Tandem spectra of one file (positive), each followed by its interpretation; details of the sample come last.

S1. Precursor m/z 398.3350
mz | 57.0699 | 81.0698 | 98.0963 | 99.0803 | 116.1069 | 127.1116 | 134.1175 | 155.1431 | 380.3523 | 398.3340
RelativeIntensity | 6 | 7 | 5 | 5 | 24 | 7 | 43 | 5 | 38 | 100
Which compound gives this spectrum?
Ion formula C24H45O4+; adduct and structure open. What was isolated is the M+1 isotope of that ion. Observed at 1214 s. Energy setting: 23.

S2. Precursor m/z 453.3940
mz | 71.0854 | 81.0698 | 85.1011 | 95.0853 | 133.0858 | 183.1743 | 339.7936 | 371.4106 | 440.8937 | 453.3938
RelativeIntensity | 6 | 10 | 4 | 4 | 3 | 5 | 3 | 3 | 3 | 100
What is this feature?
Tentative composition C28H53O4+. (p = 0.69) The spectrum may be mixed. Observed at 1214 s. Energy setting: 23.
Structure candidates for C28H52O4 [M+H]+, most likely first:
  CC(C)CCCCCCCCCOC(=O)C1CCCCC1C(=O)OCCCCCC(C)C (0.04)
  CC(C)CCCCCCCCOC(=O)C1CCCCC1C(=O)OCCCCCCC(C)C (0.03)
  CCCCCCCCCCCCCCCOC(=O)C1CCCCC1C(=O)OCC(C)CC (0.03)
  other (0.90)
Peak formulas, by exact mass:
  453.3938 = C28H53O4+ (precursor)
  183.1743 = C12H23O+
  95.0853 = C7H11+
  85.1011 = C6H13+
  81.0698 = C6H9+
  71.0854 = C5H11+

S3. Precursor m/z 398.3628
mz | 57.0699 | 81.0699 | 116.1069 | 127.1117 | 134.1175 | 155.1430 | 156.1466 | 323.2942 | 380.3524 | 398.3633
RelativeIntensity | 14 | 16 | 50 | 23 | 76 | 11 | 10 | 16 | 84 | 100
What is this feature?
Tentatively the lipid FA 18:1 amide of diisopropanolamine (C24H47NO3, [M+H]+). (p = 0.60) The spectrum may be mixed. Observed at 1215 s. Energy setting: 23.
Peak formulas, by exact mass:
  398.3633 = C24H48NO3+ (precursor)
  380.3524 = C24H46NO2+ loss of H2O
  323.2942 = C21H39O2+ loss of C3H9NO
  155.1430 = C10H19O+
  134.1175 = C6H16NO2+
  127.1117 = C8H15O+
  116.1069 = C6H14NO+
  81.0699 = C6H9+
  57.0699 = C4H9+

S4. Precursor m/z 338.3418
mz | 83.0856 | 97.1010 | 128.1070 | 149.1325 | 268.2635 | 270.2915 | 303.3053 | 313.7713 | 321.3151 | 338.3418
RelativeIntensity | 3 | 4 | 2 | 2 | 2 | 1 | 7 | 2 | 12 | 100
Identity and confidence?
Tentatively the lipid FA 22:1 amide (C22H43NO, [M+H]+). (p = 0.67). Observed at 1215 s. Energy setting: 23.
Peak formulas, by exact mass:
  338.3418 = C22H44NO+ (precursor)
  321.3151 = C22H41O+ loss of NH3
  303.3053 = C22H39+ loss of H2O + NH3
  268.2635 = C17H34NO+ loss of C5H10
  149.1325 = C11H17+
  128.1070 = C7H14NO+
  97.1010 = C7H13+
  83.0856 = C6H11+

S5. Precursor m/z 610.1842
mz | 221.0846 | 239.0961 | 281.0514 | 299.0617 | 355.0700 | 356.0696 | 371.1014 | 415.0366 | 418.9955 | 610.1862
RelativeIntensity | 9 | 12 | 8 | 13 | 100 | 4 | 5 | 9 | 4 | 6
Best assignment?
Likely siloxane background ion. (p = 0.95). Observed at 1216 s. Energy setting: 23.

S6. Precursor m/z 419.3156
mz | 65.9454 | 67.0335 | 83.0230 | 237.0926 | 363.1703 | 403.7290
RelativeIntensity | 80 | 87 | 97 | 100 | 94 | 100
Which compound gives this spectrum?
Tentative composition C26H43O4+. This scan alone may not settle the call. Much of the strong signal is not assigned to this ion. The spectrum may be mixed. Observed at 1216 s. Energy setting: 23.

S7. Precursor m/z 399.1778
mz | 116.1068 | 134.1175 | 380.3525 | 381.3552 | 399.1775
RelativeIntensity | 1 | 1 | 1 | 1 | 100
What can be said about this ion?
Tentative composition C21H28NaO6+. Another ion of the same compound would help confirm this. Observed at 1217 s. Energy setting: 23.

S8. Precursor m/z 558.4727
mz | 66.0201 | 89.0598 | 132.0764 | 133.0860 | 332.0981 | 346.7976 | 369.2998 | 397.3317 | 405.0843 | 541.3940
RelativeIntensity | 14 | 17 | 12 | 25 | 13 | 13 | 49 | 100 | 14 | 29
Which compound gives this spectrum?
Likely formula C32H60O6 ([M+NH4]+, ion C32H64NO6+). This scan alone may not settle the call. (p = 0.93). Observed at 1217 s. Energy setting: 23.
Structure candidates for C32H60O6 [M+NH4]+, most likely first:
  2,2-bis(octanoyloxymethyl)butyl decanoate, CCCCCCCCCC(=O)OCC(CC)(COC(=O)CCCCCCC)COC(=O)CCCCCCC (0.08)
  other (0.92)
Peak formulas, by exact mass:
  397.3317 = C24H45O4+
  369.2998 = C22H41O4+

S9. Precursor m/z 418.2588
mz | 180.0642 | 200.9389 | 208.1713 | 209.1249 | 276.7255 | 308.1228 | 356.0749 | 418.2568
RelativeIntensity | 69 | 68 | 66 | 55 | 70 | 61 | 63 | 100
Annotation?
Tentative composition C24H36NO5+. Another ion of the same compound would help confirm this. Observed at 1217 s. Energy setting: 23.

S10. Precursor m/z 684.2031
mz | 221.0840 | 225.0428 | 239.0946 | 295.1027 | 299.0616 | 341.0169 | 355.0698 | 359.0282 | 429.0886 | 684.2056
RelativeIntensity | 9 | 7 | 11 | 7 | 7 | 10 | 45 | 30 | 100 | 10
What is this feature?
Likely siloxane background ion. (p = 0.95). Observed at 1217 s. Energy setting: 23.

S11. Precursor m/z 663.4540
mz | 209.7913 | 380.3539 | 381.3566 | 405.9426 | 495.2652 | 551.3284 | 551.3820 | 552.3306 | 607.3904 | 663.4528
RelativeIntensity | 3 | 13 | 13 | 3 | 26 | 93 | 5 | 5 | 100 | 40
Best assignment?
[M+H]+ of C42H63O4P, probably Tris(2,4-di-tert-butylphenyl)phosphate, CC(C)(C)c1ccc(OP(=O)(Oc2ccc(C(C)(C)C)cc2C(C)(C)C)Oc2ccc(C(C)(C)C)cc2C(C)(C)C)c(C(C)(C)C)c1. Class: Organic phosphoric acids and derivatives. (p = 0.78). Observed at 1219 s. Energy setting: 23.
Structure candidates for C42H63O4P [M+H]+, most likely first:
  Tris(2,4-di-tert-butylphenyl)phosphate, CC(C)(C)c1ccc(OP(=O)(Oc2ccc(C(C)(C)C)cc2C(C)(C)C)Oc2ccc(C(C)(C)C)cc2C(C)(C)C)c(C(C)(C)C)c1 (0.78)
  other (0.22)
Peak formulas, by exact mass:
  663.4528 = C42H64O4P+ (precursor)
  607.3904 = C38H56O4P+ loss of C4H8
  551.3284 = C34H48O4P+
  495.2652 = C30H40O4P+

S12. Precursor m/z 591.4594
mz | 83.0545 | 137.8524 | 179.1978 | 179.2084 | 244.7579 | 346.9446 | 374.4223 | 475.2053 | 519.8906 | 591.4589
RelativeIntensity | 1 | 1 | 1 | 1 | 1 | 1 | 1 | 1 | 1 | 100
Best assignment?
Tentative composition C34H64NaO6+. This scan alone may not settle the call. Observed at 1219 s. Energy setting: 23.

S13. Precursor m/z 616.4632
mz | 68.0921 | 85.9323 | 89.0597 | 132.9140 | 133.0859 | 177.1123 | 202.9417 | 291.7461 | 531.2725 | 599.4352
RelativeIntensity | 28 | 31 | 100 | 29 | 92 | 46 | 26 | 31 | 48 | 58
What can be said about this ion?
Tentative composition C30H66NO11+. (p = 0.51) The spectrum may be mixed. Observed at 1220 s. Energy setting: 23.
Structure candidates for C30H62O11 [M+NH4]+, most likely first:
  CCCCCCCCCCOCCOCCOCCOCCOCCOCCOCCOCCOCCOCCO (0.17)
  other (0.83)
Peak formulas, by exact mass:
  599.4352 = C30H63O11+ loss of NH3
  177.1123 = C8H17O4+
  133.0859 = C6H13O3+
  89.0597 = C4H9O2+

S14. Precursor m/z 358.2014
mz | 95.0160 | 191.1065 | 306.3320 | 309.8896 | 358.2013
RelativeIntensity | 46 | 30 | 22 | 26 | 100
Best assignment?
Tentative composition C21H28NO4+. Observed at 1220 s. Energy setting: 23.

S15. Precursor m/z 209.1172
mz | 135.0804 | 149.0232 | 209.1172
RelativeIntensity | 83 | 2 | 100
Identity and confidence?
Likely formula C12H16O3 ([M+H]+, ion C12H17O3+). (p = 0.84). Observed at 1221 s. Energy setting: 23.
Peak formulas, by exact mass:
  209.1172 = C12H17O3+ (precursor)
  135.0804 = C9H11O+ loss of C3H6O2

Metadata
Species: Homo sapiens
Instrument: Thermo Orbitrap Exploris 240
Study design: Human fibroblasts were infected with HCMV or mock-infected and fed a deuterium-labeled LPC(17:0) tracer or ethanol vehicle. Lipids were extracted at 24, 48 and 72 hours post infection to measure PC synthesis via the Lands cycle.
Treatment: mock infection
Strain: HFF-hTERT fibroblasts
Time: 48 hours post infection
Material: cultured fibroblast cells
Sample: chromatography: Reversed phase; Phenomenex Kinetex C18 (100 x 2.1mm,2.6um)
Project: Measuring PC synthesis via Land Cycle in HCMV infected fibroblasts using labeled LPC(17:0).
